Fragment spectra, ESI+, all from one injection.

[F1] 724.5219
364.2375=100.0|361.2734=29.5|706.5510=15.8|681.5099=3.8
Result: Ion formula probably C41H75NO7P+. Confidence 0.83. It comes off at 3110 s.
Fragment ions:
  m/z 361.2734 C26H35N+•

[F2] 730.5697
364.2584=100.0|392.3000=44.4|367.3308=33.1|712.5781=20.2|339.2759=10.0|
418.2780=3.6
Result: Ion formula probably C41H81NO7P+. Confidence 0.71. It comes off at 3164 s.
Fragment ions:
  m/z 364.2584 C18H39NO4P+

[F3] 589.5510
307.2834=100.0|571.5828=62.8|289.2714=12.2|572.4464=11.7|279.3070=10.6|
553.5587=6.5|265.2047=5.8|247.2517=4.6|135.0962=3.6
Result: Ion formula C39H73O3+; adduct and structure open. A better scan would help confirm this. Some main peaks are unassigned, so the spectrum may be mixed. It comes off at 3189 s.

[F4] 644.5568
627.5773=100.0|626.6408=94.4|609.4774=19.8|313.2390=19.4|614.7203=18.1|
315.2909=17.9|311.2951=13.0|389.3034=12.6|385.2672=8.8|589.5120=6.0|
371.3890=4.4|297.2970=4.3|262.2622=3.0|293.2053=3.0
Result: Ion formula probably C41H74NO4+. A better scan would help confirm this. Some main peaks are unassigned, so the spectrum may be mixed. It comes off at 3158 s.

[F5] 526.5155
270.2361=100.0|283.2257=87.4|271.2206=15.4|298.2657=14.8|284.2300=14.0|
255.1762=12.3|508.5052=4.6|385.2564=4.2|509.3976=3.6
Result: Ion formula C33H68NO3+; adduct and structure open. A better scan would help confirm this. It comes off at 3155 s.

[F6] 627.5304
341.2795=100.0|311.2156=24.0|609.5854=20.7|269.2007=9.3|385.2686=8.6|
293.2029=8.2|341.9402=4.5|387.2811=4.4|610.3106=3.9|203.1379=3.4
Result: Ion formula probably C41H71O4+. A better scan would help confirm this. Some main peaks are unassigned, so the spectrum may be mixed. It comes off at 3179 s.

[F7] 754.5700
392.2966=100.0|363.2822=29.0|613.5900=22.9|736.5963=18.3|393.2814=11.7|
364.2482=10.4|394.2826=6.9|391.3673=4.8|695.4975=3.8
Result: Ion formula C43H81NO7P+; adduct and structure open. It comes off at 3120 s.

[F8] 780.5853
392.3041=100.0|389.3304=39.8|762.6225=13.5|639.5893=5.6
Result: Ion formula probably C45H83NO7P+. It comes off at 3142 s.

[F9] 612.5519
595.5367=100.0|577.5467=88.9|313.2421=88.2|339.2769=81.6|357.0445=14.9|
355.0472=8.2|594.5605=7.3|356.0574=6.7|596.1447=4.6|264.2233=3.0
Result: Ion formula probably C37H74NO5+. A better scan would help confirm this. It comes off at 3188 s.

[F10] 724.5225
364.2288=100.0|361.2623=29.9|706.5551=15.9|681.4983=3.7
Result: Ion formula C41H75NO7P+; adduct and structure open. A better scan would help confirm this. Confidence 0.91. It comes off at 3175 s.

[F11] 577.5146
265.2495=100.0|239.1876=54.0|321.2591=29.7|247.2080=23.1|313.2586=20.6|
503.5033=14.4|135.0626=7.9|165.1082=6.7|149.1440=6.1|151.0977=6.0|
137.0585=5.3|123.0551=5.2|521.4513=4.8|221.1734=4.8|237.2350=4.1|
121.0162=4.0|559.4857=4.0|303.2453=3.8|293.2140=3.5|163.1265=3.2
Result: Ion formula probably C37H69O4+. It comes off at 3187 s.

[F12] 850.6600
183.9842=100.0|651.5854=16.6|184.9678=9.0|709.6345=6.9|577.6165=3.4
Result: Ion formula probably C50H93NO7P+. A better scan would help confirm this. Some main peaks are unassigned, so the spectrum may be mixed. It comes off at 3167 s.

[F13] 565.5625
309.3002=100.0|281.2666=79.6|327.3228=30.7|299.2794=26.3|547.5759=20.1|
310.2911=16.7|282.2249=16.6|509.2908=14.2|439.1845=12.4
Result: Ion formula C36H73N2O2+; adduct and structure open. A better scan would help confirm this. Some main peaks are unassigned, so the spectrum may be mixed. It comes off at 3150 s.

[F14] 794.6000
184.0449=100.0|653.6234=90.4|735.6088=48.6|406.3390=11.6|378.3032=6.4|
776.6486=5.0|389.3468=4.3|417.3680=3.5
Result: Ion formula probably C46H85NO7P+. A better scan would help confirm this. It comes off at 3195 s.

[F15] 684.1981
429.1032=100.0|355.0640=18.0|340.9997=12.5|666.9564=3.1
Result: Reads as siloxane background ion. A better scan would help confirm this. Confidence 0.93. It comes off at 3169 s.

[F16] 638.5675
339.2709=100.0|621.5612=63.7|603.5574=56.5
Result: Ion formula probably C39H76NO5+. A better scan would help confirm this. It comes off at 3200 s.

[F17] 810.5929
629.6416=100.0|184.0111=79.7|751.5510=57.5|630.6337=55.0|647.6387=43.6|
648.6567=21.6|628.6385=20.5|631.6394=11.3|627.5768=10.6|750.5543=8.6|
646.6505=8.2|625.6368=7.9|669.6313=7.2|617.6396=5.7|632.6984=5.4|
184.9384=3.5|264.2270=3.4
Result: Ion formula probably C46H85NO8P+. It comes off at 3186 s.

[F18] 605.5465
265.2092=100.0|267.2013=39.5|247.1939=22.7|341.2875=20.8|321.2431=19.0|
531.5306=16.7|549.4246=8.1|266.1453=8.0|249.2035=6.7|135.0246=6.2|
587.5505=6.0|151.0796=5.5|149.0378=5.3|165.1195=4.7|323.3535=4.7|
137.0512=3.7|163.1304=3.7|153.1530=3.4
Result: Ion formula probably C39H73O4+. A better scan would help confirm this. It comes off at 3145 s.

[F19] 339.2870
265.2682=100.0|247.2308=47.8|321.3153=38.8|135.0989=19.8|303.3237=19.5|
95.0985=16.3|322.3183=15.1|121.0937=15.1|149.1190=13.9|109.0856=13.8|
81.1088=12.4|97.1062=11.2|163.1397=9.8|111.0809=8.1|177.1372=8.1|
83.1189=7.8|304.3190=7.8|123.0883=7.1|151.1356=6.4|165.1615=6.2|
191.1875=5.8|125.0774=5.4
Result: Ion formula C21H39O3+; adduct and structure open. A better scan would help confirm this. Some main peaks are unassigned, so the spectrum may be mixed. It comes off at 3197 s.

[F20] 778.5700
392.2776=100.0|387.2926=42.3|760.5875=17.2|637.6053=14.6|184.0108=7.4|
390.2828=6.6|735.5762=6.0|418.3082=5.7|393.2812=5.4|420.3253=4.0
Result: Ion formula probably C45H81NO7P+. Confidence 0.60. It comes off at 3172 s.
Fragment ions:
  m/z 392.2776 C23H38NO4+
  m/z 418.3082 C29H40NO+

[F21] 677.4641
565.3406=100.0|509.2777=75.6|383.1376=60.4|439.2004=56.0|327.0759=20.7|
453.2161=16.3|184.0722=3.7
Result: Ion formula probably C43H66O4P+. Confidence 0.52. It comes off at 3148 s.
Fragment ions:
  m/z 327.0759 C18H16O4P+
  m/z 383.1376 C22H24O4P+
  m/z 439.2004 C26H32O4P+
  m/z 453.2161 C27H34O4P+
  m/z 509.2777 C31H42O4P+ (loss of C12H24)
  m/z 565.3406 C35H50O4P+ (loss of C8H16)

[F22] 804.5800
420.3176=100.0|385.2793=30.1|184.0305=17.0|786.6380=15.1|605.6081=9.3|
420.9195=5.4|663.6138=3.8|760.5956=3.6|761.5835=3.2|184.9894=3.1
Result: Ion formula probably C47H83NO7P+. It comes off at 3150 s.

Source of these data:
Organism or sample type: Homo sapiens
Acquired on: LTQ Orbitrap Velos
Preparation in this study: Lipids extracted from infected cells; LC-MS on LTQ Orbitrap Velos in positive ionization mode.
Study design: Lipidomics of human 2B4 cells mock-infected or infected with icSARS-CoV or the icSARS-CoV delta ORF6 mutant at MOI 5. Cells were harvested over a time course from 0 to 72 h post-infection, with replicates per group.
Run details: method: lipidomics, positive ionization, LTQ Orbitrap Velos; time: 0 h post-infection; dose: MOI 5; strain: 2B4; treatment: icSARS-CoV delta ORF6 mutant infection; material: cells
Title: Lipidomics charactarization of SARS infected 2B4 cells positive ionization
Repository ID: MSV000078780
